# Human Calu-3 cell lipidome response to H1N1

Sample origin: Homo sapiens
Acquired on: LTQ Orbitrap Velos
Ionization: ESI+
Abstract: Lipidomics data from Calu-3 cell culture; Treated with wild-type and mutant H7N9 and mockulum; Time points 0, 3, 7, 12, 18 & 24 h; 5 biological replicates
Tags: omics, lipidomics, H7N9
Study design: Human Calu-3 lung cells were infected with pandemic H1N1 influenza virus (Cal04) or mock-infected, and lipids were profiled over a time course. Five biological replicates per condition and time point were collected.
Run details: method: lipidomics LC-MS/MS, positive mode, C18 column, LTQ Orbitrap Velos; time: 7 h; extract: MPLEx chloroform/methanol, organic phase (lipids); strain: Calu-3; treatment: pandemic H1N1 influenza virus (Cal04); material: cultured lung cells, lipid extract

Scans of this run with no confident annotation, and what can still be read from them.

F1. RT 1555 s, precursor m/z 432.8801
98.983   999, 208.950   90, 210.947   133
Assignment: Reads as inorganic or metal-containing ion. Estimated probability 0.80.

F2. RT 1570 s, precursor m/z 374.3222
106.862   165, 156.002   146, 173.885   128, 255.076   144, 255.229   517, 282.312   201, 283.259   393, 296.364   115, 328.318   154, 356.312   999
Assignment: Losses from the precursor: H2O to 356.312, CH2O2 to 328.318, C3H9NO2 to 283.259.

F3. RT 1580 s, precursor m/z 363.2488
91.052   89, 92.057   95, 95.084   152, 100.889   82, 109.100   103, 131.034   68 [C5H7O4+], 149.021   999 [C6H6NaO3+], 175.855   64, 178.139   75, 223.146   126, 268.794   75, 269.299   124, 270.301   163, 273.866   76, 322.848   214, 323.829   83, 345.305   91
Assignment: Tentative composition C20H36NaO4+. A better scan would help confirm this. Estimated probability 0.66.
Candidates for C20H36O4 [M+Na]+, with the chance of each: Bis(2-ethylhexyl), CCCCC(CC)COC(=O)C=CC(=O)OCC(CC)CCCC: 0.30; bis(6-methylheptyl) (Z)-but-2-enedioate, CC(C)CCCCCOC(=O)C=CC(=O)OCCCCCC(C)C: 0.10; 2-Butenedioic acid (2Z)-, dioctyl ester, CCCCCCCCOC(=O)C=CC(=O)OCCCCCCCC: 0.06; none of these: 0.54

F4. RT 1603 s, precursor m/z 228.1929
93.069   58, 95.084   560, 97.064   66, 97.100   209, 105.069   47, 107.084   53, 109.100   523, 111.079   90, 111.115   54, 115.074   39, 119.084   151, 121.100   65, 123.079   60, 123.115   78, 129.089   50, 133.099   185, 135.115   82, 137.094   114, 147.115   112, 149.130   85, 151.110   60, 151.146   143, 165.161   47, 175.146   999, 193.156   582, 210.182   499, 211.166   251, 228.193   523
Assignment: Losses from the precursor: NH3 to 211.166, H2O to 210.182, H2O + NH3 to 193.156.

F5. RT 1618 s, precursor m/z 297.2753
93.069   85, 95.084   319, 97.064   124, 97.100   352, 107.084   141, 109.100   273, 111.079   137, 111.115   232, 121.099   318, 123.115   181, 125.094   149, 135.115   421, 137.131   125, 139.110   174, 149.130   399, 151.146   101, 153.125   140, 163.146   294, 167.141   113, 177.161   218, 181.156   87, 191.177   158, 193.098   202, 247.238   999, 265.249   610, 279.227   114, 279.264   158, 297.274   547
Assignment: Losses from the precursor: H2O to 279.264, CH4O to 265.249.

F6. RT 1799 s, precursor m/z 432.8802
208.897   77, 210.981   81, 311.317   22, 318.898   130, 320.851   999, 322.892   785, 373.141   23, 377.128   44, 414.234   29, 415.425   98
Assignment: Reads as inorganic or metal-containing ion. A better scan would help confirm this. Estimated probability 0.75.

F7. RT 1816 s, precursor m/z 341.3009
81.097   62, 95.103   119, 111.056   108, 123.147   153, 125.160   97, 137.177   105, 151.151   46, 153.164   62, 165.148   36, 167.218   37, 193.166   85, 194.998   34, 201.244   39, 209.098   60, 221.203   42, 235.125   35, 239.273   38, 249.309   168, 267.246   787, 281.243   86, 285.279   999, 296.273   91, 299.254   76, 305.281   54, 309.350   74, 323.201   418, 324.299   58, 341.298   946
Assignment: Low-mass fragments fit 153.164 C11H21+, 111.056 C5H7N2O+.

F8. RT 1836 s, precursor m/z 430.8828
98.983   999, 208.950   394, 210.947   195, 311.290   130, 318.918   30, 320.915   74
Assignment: Reads as inorganic or metal-containing ion. Estimated probability 0.80.

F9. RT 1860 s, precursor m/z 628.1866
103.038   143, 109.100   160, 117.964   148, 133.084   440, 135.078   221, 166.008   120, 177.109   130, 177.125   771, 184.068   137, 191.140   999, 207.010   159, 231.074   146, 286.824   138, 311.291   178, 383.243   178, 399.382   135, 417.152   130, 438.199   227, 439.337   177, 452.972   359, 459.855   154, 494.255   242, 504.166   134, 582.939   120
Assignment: Tentative composition C27H34NO16+. A better scan would help confirm this.

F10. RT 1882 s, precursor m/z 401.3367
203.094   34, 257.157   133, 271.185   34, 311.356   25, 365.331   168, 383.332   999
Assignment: Tentative composition C22H45N2O4+. A better scan would help confirm this.

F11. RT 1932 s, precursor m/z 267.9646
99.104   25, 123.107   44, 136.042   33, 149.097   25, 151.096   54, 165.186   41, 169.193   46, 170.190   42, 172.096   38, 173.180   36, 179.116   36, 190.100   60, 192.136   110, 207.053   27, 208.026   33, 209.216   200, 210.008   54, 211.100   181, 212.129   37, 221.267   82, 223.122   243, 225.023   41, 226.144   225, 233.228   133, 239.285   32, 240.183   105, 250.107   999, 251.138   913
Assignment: Reads as inorganic or metal-containing ion. A better scan would help confirm this. Estimated probability 0.78.

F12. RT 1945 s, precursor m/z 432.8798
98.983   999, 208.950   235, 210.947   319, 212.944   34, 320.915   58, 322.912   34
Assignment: Reads as inorganic or metal-containing ion. Estimated probability 0.80.

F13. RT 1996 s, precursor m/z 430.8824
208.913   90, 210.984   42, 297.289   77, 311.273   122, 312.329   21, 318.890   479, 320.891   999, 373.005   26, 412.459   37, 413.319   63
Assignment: Reads as inorganic or metal-containing ion. A better scan would help confirm this. Estimated probability 0.78.

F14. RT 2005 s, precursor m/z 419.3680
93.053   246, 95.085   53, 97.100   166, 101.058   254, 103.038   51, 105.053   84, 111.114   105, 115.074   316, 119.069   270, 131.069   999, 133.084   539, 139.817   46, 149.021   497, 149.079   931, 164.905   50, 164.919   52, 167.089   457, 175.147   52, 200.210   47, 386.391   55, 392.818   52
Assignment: Low-mass fragments fit 103.038 C4H7O3+, 95.085 C7H11+.

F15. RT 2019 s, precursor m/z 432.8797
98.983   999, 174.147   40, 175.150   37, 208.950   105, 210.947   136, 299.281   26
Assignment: Reads as inorganic or metal-containing ion. Estimated probability 0.80.

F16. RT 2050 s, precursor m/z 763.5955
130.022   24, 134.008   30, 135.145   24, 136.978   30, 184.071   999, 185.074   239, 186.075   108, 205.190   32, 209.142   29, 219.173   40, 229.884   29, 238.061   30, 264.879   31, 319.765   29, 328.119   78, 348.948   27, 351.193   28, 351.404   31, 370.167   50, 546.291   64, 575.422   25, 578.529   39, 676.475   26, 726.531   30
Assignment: The ion is C41H84N2O8P+.

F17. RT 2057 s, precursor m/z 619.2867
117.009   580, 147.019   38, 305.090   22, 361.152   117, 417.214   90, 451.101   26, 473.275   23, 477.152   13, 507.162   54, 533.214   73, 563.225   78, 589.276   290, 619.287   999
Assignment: Losses from the precursor: CH2O to 589.276, C4H8 to 563.225. Tentative formulas, best first: C31H43N2O11+ 0.15.

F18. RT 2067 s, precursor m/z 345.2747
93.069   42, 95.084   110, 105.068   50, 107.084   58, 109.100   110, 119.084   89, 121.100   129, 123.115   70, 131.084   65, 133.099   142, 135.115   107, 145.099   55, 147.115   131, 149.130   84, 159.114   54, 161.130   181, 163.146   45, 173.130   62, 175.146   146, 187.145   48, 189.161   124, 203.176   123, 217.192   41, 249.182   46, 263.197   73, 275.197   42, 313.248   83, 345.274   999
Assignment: Losses from the precursor: CH4O to 313.248.

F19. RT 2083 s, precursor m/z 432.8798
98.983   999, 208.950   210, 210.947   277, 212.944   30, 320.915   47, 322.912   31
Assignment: Reads as inorganic or metal-containing ion. Estimated probability 0.80.
